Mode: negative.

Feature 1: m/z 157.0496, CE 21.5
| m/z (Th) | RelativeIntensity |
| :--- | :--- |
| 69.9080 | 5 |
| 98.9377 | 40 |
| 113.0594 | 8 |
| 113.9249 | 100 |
Likely inorganic or metal-containing ion. (p = 0.80) The spectrum may be mixed. Observed at 9.1 min.

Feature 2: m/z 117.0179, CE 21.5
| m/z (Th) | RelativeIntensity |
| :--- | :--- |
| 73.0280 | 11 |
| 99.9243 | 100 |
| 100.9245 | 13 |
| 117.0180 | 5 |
Likely inorganic or metal-containing ion. (p = 0.80) The spectrum may be mixed. Observed at 9.1 min.

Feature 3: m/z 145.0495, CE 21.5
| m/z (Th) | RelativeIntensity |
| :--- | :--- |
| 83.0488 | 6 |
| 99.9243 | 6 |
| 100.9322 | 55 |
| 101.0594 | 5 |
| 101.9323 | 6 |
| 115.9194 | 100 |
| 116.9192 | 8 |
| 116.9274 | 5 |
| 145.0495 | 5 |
Likely inorganic or metal-containing ion. (p = 0.80) The spectrum may be mixed. Observed at 9.1 min.

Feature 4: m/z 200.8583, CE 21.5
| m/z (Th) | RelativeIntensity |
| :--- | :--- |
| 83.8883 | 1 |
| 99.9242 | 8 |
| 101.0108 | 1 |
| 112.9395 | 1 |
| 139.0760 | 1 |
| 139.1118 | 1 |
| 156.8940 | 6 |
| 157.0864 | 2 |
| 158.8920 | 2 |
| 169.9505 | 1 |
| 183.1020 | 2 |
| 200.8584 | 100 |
Likely inorganic or metal-containing ion. (p = 0.80). Observed at 9.2 min.

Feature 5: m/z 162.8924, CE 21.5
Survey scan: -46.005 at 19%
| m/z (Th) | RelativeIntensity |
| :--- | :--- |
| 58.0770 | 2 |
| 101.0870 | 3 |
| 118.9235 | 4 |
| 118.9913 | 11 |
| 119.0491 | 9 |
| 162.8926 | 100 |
Likely inorganic or metal-containing ion. This scan alone may not settle the call. (p = 0.78). Observed at 9.2 min.

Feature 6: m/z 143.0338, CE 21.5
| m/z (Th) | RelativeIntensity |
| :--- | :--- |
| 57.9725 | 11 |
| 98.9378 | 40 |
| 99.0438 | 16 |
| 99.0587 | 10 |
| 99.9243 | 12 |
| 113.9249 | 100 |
Likely inorganic or metal-containing ion. (p = 0.80) The spectrum may be mixed. Observed at 9.2 min.

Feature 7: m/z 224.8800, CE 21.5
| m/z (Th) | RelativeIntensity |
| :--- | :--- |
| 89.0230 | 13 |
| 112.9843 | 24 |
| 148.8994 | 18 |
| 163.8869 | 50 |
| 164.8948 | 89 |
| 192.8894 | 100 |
Likely inorganic or metal-containing ion. (p = 0.80) The spectrum may be mixed. Observed at 9.2 min.

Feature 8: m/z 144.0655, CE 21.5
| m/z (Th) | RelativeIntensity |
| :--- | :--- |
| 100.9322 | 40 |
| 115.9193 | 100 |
Likely inorganic or metal-containing ion. (p = 0.80). Observed at 9.2 min.

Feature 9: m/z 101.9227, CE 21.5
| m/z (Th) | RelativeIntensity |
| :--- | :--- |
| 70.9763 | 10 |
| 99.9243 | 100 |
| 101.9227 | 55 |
Likely inorganic or metal-containing ion. This scan alone may not settle the call. (p = 0.78) The spectrum may be mixed. Observed at 9.2 min.

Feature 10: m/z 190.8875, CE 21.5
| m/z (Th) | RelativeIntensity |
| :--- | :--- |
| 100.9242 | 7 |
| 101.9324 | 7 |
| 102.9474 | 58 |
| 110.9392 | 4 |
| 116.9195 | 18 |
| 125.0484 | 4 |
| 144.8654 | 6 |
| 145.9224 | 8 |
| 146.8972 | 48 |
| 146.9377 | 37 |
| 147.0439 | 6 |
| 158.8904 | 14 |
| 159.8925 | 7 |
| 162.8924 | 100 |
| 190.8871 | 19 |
Likely inorganic or metal-containing ion. (p = 0.80) The spectrum may be mixed. Observed at 9.2 min.

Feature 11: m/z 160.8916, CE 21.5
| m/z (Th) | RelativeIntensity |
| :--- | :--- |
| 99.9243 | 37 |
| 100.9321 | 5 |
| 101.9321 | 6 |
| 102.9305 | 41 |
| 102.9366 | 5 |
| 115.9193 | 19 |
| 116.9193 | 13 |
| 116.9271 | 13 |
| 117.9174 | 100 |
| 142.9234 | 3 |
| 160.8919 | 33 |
Likely inorganic or metal-containing ion. (p = 0.80) The spectrum may be mixed. Observed at 9.2 min.

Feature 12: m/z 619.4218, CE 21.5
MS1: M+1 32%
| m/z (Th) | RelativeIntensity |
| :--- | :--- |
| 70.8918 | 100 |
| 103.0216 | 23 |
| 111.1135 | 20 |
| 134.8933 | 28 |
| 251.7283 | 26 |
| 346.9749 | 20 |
Tentative composition C36H59O8-. Some main peaks are unassigned, so the spectrum may be mixed. Observed at 9.2 min.

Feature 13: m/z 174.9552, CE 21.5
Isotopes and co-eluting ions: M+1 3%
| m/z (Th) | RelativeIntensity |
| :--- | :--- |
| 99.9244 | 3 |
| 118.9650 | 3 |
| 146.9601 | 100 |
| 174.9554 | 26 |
Likely inorganic or metal-containing ion. (p = 0.80). Observed at 9.2 min.

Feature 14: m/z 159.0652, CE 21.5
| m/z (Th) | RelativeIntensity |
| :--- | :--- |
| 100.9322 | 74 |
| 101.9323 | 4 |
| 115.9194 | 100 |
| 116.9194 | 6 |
Likely inorganic or metal-containing ion. (p = 0.80) The spectrum may be mixed. Observed at 9.2 min.

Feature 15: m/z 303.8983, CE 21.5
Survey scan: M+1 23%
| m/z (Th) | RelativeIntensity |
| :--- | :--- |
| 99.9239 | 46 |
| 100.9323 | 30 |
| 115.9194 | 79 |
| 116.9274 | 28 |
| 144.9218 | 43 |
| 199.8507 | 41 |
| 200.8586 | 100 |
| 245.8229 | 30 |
Likely inorganic or metal-containing ion. (p = 0.80). Observed at 9.2 min.

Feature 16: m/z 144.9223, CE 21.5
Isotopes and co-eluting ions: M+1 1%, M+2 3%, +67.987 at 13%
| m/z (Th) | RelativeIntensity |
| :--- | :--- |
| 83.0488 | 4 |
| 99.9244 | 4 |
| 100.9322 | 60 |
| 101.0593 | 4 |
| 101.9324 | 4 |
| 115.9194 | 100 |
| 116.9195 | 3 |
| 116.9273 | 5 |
Likely inorganic or metal-containing ion. (p = 0.80). Observed at 9.2 min.

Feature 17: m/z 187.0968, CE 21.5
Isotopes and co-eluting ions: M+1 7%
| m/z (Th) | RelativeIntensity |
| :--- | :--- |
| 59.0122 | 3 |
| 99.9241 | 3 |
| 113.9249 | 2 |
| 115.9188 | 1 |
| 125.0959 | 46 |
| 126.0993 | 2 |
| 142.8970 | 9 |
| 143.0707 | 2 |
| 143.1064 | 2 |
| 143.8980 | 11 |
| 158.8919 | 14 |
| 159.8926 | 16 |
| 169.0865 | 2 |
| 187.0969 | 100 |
Likely inorganic or metal-containing ion. This scan alone may not settle the call. (p = 0.78). Observed at 9.2 min.

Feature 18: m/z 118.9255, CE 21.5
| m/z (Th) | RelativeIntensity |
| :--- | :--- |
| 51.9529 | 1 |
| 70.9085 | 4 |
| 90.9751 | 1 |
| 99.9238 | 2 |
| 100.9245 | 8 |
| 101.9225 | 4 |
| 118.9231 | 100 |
Likely inorganic or metal-containing ion. (p = 0.80) The spectrum may be mixed. Observed at 9.2 min.

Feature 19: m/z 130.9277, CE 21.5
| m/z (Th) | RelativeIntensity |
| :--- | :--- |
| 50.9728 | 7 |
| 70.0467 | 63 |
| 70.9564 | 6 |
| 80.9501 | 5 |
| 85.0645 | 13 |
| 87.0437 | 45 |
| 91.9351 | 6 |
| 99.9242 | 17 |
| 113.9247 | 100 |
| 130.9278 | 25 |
Likely inorganic or metal-containing ion. (p = 0.80) The spectrum may be mixed. Observed at 9.2 min.

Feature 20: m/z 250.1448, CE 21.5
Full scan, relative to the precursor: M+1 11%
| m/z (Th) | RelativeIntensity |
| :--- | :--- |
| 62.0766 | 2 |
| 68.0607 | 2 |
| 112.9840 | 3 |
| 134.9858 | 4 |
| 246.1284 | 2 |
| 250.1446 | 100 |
Likely inorganic or metal-containing ion. This scan alone may not settle the call. (p = 0.78). Observed at 9.2 min.

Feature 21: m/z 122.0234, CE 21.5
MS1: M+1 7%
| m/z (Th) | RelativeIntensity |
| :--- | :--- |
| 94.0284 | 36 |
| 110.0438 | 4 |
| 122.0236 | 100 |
Likely inorganic or metal-containing ion. This scan alone may not settle the call. (p = 0.78). Observed at 9.2 min.

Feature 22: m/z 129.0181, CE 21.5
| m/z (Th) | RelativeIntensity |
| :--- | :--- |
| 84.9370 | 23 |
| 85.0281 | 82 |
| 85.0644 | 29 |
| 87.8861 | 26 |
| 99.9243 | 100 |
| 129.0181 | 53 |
Likely inorganic or metal-containing ion. This scan alone may not settle the call. (p = 0.78) The spectrum may be mixed. Observed at 9.2 min.

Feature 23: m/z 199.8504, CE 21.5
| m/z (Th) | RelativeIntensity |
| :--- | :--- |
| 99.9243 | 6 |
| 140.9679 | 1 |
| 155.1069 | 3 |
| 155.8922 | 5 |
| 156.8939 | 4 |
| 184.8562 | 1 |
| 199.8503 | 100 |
Likely inorganic or metal-containing ion. (p = 0.80). Observed at 9.2 min.

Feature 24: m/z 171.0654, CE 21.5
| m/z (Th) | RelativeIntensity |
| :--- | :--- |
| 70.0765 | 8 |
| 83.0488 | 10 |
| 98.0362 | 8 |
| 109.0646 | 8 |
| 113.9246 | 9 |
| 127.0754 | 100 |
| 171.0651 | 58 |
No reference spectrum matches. Formula: undetermined. Precursor loses CO2 to 127.0754. The spectrum may be mixed. Observed at 9.2 min.

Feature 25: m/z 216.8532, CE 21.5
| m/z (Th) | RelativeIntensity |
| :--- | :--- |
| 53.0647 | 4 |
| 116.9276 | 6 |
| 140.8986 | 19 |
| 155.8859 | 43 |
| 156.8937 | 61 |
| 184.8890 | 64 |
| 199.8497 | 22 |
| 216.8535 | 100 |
Likely inorganic or metal-containing ion. (p = 0.80) The spectrum may be mixed. Observed at 9.2 min.

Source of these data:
Source: Solanum lycopersicum
MS platform: Thermo Q Exactive Plus Orbitrap
Study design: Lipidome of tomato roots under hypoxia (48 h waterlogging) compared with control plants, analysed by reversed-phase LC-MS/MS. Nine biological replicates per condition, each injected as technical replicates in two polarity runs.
Sample: strain: Moneymaker; material: roots; extract: isopropanol/chloroform/methanol lipid extraction; method: C30 reversed phase, negative mode; treatment: control (no waterlogging)
Study: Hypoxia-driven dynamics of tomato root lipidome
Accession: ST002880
